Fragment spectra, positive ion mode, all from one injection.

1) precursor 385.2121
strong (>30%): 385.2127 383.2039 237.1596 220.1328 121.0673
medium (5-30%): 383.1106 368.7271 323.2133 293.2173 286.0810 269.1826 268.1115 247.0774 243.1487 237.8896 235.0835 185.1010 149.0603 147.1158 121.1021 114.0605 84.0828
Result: Tentative composition C22H29N2O4+. Elutes at 3.5 min.

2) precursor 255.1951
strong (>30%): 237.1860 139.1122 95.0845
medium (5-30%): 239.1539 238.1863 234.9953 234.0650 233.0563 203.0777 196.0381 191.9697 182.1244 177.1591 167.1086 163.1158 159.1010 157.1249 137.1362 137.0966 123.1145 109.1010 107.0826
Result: Ion formula C15H27O3+; adduct and structure open. Elutes at 3.5 min.

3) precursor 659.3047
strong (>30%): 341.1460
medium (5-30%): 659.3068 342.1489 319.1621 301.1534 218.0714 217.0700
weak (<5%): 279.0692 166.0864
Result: C34H44N4NaO8+; most likely C17H22N2O4 as [2M+Na]+. No structure assigned. Another ion of the same compound would help confirm this. Elutes at 3.6 min.
Peaks:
- m/z 659.3068 C34H44N4NaO8+ precursor
- m/z 341.1460 C17H22N2NaO4+
- m/z 319.1621 C15H24N2NaO4+
- m/z 301.1534 C17H21N2O3+
- m/z 279.0692 C9H12N4NaO5+
- m/z 217.0700 C9H13O6+
- m/z 166.0864 C9H12NO2+

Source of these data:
Species: Mus musculus
Instrument: Bruker impact HD (Q-TOF)
Preparation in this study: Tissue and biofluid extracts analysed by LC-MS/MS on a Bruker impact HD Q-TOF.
Time: embryonic day 17.5
Project: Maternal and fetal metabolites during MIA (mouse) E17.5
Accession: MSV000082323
